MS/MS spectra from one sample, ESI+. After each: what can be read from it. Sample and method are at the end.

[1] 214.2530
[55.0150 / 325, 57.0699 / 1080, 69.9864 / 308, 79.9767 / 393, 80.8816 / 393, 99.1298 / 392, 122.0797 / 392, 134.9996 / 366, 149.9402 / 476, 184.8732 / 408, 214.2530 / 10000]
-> Best ion formula, uncertain: C14H32N+. Retention 16.6 min.

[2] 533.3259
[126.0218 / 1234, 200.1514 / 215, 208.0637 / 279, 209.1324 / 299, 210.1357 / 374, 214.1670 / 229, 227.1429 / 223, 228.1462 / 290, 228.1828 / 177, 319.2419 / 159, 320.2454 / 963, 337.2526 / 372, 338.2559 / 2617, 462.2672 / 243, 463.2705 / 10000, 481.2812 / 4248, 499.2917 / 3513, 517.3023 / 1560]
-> Best ion formula, uncertain: C26H49N2O7S+. Retention 13.4 min.

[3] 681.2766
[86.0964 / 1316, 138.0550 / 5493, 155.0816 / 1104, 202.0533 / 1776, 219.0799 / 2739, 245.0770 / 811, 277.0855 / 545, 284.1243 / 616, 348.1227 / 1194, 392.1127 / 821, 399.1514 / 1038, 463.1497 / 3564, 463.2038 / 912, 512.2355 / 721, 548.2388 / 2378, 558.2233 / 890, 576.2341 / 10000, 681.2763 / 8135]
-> By mass alone: 155.0816 C7H11N2O2+, 138.0550 C7H8NO2+, 86.0964 C5H12N+. Candidate ion formulas, none certain: C34H41N4O11+ 0.14. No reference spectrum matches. Retention 4.1 min.

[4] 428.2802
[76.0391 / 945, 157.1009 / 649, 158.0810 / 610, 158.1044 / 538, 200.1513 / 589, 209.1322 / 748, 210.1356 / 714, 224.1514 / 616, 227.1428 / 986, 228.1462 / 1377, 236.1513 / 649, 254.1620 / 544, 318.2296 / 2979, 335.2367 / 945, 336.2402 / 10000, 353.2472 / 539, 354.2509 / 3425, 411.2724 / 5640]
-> Ion formula C26H38NO4+; adduct and structure open. A better scan would help confirm this. Much of the strong signal is not assigned to this ion. Retention 11.2 min.

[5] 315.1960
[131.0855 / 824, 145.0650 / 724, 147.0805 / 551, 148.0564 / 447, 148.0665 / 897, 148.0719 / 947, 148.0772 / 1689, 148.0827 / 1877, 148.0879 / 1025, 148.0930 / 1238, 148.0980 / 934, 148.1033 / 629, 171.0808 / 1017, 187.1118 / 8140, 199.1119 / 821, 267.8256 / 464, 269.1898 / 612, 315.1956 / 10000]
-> Tentatively CC(C)c1ccc2c(c1)C(=O)CC1C(C)(C(=O)O)CCCC21C or a related isomer (C20H26O3, [M+H]+). Confidence 0.51. Retention 14.8 min.
Peak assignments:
m/z 131.0855 C10H11+
m/z 145.0650 C10H9O+
m/z 147.0805 C10H11O+
m/z 171.0808 C12H11O+
m/z 187.1118 C13H15O+
m/z 199.1119 C14H15O+
m/z 269.1898 C19H25O+ (CH2O2 lost)
m/z 315.1956 C20H27O3+ precursor
Candidates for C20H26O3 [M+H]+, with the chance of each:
CC(C)c1ccc2c(c1)C(=O)CC1C(C)(C(=O)O)CCCC21C 0.36
other 0.64

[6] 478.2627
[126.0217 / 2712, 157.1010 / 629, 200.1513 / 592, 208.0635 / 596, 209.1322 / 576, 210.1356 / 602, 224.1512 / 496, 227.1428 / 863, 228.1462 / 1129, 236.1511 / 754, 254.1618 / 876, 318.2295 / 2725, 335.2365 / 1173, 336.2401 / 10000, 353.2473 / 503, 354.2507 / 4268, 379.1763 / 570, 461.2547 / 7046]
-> Best ion formula, uncertain: C26H40NO5S+. May be an in-source fragment. Much of the strong signal is not assigned to this ion. Retention 12.4 min.

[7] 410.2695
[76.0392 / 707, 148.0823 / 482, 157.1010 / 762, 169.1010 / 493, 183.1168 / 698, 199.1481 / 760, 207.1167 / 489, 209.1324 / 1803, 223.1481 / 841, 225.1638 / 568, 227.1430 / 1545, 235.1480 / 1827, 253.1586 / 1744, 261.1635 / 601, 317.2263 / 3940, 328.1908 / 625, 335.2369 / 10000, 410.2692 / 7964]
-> Best ion formula, uncertain: C26H36NO3+. May be an in-source fragment. Confidence 0.77. Retention 11.2 min.
Peak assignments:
m/z 76.0392 C2H6NO2+
m/z 157.1010 C12H13+
m/z 169.1010 C13H13+
m/z 183.1168 C14H15+
m/z 199.1481 C15H19+
m/z 207.1167 C16H15+
m/z 209.1324 C16H17+
m/z 223.1481 C17H19+
m/z 225.1638 C17H21+
m/z 227.1430 C16H19O+
m/z 235.1480 C18H19+
m/z 253.1586 C18H21O+
m/z 261.1635 C20H21+
m/z 317.2263 C24H29+ (C2H7NO3 lost)
m/z 328.1908 C20H26NO3+ (C6H10 lost)
m/z 335.2369 C24H31O+ (C2H5NO2 lost)
m/z 410.2692 C26H36NO3+ precursor

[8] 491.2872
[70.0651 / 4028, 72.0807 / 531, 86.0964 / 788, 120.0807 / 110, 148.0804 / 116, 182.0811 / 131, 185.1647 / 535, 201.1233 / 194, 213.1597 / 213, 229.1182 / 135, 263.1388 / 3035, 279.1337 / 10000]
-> Best ion formula, uncertain: C25H39N4O6+. Confidence 0.61. Retention 5.2 min.
Peak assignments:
m/z 70.0651 C4H8N+
m/z 72.0807 C4H10N+
m/z 86.0964 C5H12N+
m/z 185.1647 C10H21N2O+
m/z 263.1388 C14H19N2O3+
m/z 279.1337 C14H19N2O4+

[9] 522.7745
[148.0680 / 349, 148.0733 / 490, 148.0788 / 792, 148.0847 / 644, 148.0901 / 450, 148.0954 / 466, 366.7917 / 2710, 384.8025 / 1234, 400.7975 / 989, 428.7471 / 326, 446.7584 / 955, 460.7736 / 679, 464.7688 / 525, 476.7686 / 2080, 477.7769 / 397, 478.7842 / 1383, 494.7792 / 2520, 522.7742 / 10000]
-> Likely inorganic or metal-containing ion. Confidence 0.80. Retention 0.8 min.

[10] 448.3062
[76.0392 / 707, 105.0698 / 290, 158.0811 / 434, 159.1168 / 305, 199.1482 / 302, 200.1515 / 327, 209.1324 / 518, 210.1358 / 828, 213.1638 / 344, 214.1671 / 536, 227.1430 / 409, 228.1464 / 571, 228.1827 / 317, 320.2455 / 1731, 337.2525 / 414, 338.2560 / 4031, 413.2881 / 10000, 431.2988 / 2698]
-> Best ion formula, uncertain: C26H42NO5+. Much of the strong signal is not assigned to this ion. Retention 12.2 min.

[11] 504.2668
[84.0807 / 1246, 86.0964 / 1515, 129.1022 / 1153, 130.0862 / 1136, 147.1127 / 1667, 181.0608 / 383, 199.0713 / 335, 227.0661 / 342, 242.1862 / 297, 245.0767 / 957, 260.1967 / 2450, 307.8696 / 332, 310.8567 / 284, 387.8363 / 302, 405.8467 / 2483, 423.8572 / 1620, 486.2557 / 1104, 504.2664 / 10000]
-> Likely formula C21H37N5O9 ([M+H]+, ion C21H38N5O9+). Confidence 1.00. Retention 1.2 min.
Peak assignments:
m/z 84.0807 C5H10N+
m/z 86.0964 C5H12N+
m/z 129.1022 C6H13N2O+
m/z 130.0862 C6H12NO2+
m/z 147.1127 C6H15N2O2+
m/z 181.0608 C8H9N2O3+
m/z 199.0713 C8H11N2O4+
m/z 227.0661 C9H11N2O5+
m/z 242.1862 C12H24N3O2+
m/z 245.0767 C9H13N2O6+
m/z 260.1967 C12H26N3O3+
m/z 486.2557 C21H36N5O8+ (H2O lost)
m/z 504.2664 C21H38N5O9+ precursor
Candidates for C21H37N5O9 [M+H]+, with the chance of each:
CCC(C)C(NC(=O)C(CC(=O)O)NC(=O)C(N)CCC(=O)O)C(=O)NC(CCCCN)C(=O)O (in silico) 0.11
CC(C)CC(NC(=O)C(CC(=O)O)NC(=O)C(N)CCC(=O)O)C(=O)NC(CCCCN)C(=O)O (in silico) 0.04
other 0.85

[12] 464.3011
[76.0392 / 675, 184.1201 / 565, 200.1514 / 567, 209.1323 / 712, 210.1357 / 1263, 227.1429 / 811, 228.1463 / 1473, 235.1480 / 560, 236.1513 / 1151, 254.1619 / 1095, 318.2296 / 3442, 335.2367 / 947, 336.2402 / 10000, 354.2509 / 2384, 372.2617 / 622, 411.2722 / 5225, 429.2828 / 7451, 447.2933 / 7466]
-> Best ion formula, uncertain: C26H42NO6+. Retention 11.2 min.

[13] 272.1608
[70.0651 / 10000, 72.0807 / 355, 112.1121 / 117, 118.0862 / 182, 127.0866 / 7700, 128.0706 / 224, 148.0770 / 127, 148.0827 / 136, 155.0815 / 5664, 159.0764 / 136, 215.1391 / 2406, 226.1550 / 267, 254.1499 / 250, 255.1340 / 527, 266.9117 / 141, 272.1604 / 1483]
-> Tentatively Gly-Pro-Val, CC(C)C(NC(=O)C1CCCN1C(=O)CN)C(=O)O or a related isomer (C12H21N3O4, [M+H]+). Confidence 0.58. Retention 1.8 min.
Peak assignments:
m/z 70.0651 C4H8N+
m/z 127.0866 C6H11N2O+
m/z 155.0815 C7H11N2O2+
m/z 215.1391 C10H19N2O3+ (C2H3NO lost)
m/z 255.1340 C12H19N2O4+ (NH3 lost)
m/z 272.1604 C12H22N3O4+ precursor
Candidates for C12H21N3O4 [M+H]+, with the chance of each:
Gly-Pro-Val, CC(C)C(NC(=O)C1CCCN1C(=O)CN)C(=O)O 0.58
other 0.42

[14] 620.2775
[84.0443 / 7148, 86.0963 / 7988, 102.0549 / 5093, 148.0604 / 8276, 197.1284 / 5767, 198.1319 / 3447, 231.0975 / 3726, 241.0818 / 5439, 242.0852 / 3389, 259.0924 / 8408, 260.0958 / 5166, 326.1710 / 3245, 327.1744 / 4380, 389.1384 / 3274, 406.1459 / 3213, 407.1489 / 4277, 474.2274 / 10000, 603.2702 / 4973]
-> Likely formula C25H41N5O13 ([M+H]+, ion C25H42N5O13+). Confidence 0.97. Retention 2.3 min.
Peak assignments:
m/z 84.0443 C4H6NO+
m/z 86.0963 C5H12N+
m/z 102.0549 C4H8NO2+
m/z 197.1284 C10H17N2O2+
m/z 231.0975 C9H15N2O5+
m/z 241.0818 C10H13N2O5+
m/z 259.0924 C10H15N2O6+
m/z 326.1710 C15H24N3O5+
m/z 406.1459 C15H24N3O10+
Candidates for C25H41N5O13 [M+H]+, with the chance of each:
CC(C)CC(N)C(=O)NC(C(=O)NC(CCC(=O)O)C(=O)NC(CCC(=O)O)C(=O)NC(CCC(=O)O)C(=O)O)C(C)O (in silico) 0.10
other 0.90

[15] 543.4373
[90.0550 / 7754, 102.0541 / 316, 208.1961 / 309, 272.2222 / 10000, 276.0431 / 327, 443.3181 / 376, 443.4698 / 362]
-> Best ion formula, uncertain: C30H59N2O6+. Confidence 0.74. Retention 14.8 min.
Peak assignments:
m/z 90.0550 C3H8NO2+
m/z 272.2222 C15H30NO3+

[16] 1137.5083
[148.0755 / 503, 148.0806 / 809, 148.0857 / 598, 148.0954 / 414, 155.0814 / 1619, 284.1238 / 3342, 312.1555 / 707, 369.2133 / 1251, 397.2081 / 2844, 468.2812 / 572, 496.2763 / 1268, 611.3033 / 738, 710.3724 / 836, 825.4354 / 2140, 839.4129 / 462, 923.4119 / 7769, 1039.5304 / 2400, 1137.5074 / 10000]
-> Losses from the precursor: H3PO4 to 1039.5304. By mass alone: 155.0814 C7H11N2O2+. No formula scored well. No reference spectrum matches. Retention 9.0 min.

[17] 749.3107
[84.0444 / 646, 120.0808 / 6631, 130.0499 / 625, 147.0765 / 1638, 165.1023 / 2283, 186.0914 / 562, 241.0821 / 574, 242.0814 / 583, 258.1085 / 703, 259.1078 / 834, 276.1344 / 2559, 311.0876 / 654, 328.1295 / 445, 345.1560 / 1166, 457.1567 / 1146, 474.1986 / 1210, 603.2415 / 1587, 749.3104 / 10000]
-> Likely formula C32H44N8O13 ([M+H]+, ion C32H45N8O13+). Confidence 0.86. Retention 3.0 min.
Peak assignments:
m/z 84.0444 C4H6NO+
m/z 120.0808 C8H10N+
m/z 130.0499 C5H8NO3+
m/z 147.0765 C5H11N2O3+
m/z 165.1023 C9H13N2O+
m/z 186.0914 C12H12NO+
m/z 242.0814 C14H12NO3+
m/z 258.1085 C10H16N3O5+
m/z 259.1078 C14H15N2O3+
m/z 276.1344 C14H18N3O3+
m/z 474.1986 C22H28N5O7+
m/z 603.2415 C27H35N6O10+
m/z 749.3104 C32H45N8O13+ precursor
Candidates, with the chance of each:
C=C(NC(=O)C(CCC(N)=O)NC(=O)C(N)Cc1ccccc1)C(=O)NC(CCC(=O)O)C(=O)NC(CCC(=O)O)C(=O)NC(CCC(N)=O)C(=O)O as [M+H]+ (in silico) 0.16
NC(=O)CCC(NC(=O)C(CCC(=O)O)NC(=O)C(CCC(=O)O)NC(=O)C(CO)NC(=O)C(CCC(N)=O)NC(=O)C(N)Cc1ccccc1)C(=O)O as [M+H-H2O]+ 0.10
other 0.74

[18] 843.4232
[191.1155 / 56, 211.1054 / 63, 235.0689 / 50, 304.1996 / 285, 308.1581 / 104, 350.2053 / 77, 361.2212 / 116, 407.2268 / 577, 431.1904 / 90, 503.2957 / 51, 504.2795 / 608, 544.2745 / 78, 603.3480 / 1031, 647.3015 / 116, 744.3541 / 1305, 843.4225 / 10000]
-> Best ion formula, uncertain: C38H60N8NaO12+. Confidence 0.58. Retention 8.5 min.
Peak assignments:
m/z 191.1155 C9H16N2NaO+
m/z 304.1996 C15H27N3NaO2+
m/z 308.1581 C13H23N3NaO4+
m/z 843.4225 C38H60N8NaO12+ precursor
Candidates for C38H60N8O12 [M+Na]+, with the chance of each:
CC(C)CC(NC(=O)C(NC(=O)C1CCCN1C(=O)C(CCC(=O)O)NC(=O)C1CCC(=O)N1)C(C)C)C(=O)NCC(=O)N1CCCC1C(=O)NC(C(=O)O)C(C)C (in silico) 0.10
other 0.90

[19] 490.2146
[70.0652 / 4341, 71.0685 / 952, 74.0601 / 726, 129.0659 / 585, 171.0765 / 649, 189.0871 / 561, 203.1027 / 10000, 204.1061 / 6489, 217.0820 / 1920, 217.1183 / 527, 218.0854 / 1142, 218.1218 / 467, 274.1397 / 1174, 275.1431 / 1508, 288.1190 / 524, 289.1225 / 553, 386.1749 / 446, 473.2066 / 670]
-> Likely formula C19H31N5O10 ([M+H]+, ion C19H32N5O10+). Class: Polypeptides. A better scan would help confirm this. Confidence 0.93. Retention 1.5 min.
Peak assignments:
m/z 70.0652 C4H8N+
m/z 74.0601 C3H8NO+
m/z 129.0659 C5H9N2O2+
m/z 171.0765 C7H11N2O3+
m/z 189.0871 C7H13N2O4+
m/z 203.1027 C8H15N2O4+
m/z 217.0820 C8H13N2O5+
m/z 217.1183 C9H17N2O4+
m/z 274.1397 C11H20N3O5+
m/z 288.1190 C11H18N3O6+

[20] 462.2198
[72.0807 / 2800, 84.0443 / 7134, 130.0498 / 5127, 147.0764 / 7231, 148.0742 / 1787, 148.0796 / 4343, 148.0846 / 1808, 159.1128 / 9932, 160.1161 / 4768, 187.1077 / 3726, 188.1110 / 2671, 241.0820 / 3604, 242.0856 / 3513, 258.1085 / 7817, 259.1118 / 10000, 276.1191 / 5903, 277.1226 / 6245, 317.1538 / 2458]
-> Likely formula C18H31N5O9 ([M+H]+, ion C18H32N5O9+). A better scan would help confirm this. Confidence 0.93. Retention 1.4 min.
Peak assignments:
m/z 72.0807 C4H10N+
m/z 84.0443 C4H6NO+
m/z 130.0498 C5H8NO3+
m/z 147.0764 C5H11N2O3+
m/z 159.1128 C7H15N2O2+
m/z 187.1077 C8H15N2O3+
m/z 241.0820 C10H13N2O5+
m/z 258.1085 C10H16N3O5+
m/z 276.1191 C10H18N3O6+
Candidates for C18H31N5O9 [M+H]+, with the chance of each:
CC(C)C(NC(=O)C(N)CO)C(=O)NC(CCC(=O)O)C(=O)NC(CCC(N)=O)C(=O)O (in silico) 0.11
other 0.89

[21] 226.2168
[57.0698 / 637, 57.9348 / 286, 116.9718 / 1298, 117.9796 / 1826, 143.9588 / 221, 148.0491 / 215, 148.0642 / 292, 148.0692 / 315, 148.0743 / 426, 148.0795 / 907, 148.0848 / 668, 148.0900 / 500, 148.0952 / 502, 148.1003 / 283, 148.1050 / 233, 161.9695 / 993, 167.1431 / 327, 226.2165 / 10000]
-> Best ion formula, uncertain: C14H28NO+. Another ion of the same compound would help confirm this. Retention 14.6 min.

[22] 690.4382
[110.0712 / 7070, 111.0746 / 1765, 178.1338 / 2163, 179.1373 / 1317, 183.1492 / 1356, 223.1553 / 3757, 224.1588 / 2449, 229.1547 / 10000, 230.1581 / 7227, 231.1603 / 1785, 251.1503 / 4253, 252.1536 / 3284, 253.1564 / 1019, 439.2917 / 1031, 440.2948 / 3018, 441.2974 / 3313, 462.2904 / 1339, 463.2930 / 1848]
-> Tentatively CC(C)CC(N)C(=O)NC(Cc1cnc[nH]1)C(=O)NC(CC(C)C)C(=O)N1CCCC1C(=O)NC(CC(C)C)C(=O)N1CCCC1C(=O)O or a related isomer (C34H56N8O7, [M+H]+). The selected precursor is its M+1 isotope peak. Confidence 0.52. Retention 6.7 min.

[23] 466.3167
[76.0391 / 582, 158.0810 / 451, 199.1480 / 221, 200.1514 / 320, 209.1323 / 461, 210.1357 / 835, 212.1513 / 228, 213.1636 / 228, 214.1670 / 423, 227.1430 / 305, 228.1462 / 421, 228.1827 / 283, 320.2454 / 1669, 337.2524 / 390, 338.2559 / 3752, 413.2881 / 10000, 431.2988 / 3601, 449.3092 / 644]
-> Ion formula C26H44NO6+; adduct and structure open. Retention 12.2 min.

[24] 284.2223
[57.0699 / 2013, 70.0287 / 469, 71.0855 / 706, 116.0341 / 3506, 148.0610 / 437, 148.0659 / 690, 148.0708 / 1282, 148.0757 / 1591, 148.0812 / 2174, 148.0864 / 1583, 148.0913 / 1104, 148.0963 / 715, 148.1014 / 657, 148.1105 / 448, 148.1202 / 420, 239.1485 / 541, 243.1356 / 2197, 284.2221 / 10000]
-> By mass alone: 116.0341 C4H6NO3+, 71.0855 C5H11+, 70.0287 C3H4NO+, 57.0699 C4H9+. No formula scored well. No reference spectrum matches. Retention 15.0 min.

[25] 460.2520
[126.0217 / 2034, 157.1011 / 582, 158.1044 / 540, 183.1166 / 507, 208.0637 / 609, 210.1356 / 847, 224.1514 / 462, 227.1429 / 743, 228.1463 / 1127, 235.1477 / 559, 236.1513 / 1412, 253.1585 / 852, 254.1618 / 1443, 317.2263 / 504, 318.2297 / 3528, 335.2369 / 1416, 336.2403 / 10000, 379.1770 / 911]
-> Ion formula C26H38NO4S+; adduct and structure open. May be an in-source fragment. Much of the strong signal is not assigned to this ion. Retention 12.4 min.

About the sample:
Source: Escherichia coli
Acquired on: Orbitrap Fusion Lumos
Preparation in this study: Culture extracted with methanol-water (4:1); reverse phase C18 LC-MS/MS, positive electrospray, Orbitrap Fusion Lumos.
This injection: material: bacterial culture; strain: BL21(DE3); genotype: expressing Bifidobacterium bile salt hydrolase; treatment: untreated; extract: methanol-water (4:1); bile acid set: conjugated (TG); method: C18 reverse phase, positive ESI, Orbitrap Fusion Lumos
Data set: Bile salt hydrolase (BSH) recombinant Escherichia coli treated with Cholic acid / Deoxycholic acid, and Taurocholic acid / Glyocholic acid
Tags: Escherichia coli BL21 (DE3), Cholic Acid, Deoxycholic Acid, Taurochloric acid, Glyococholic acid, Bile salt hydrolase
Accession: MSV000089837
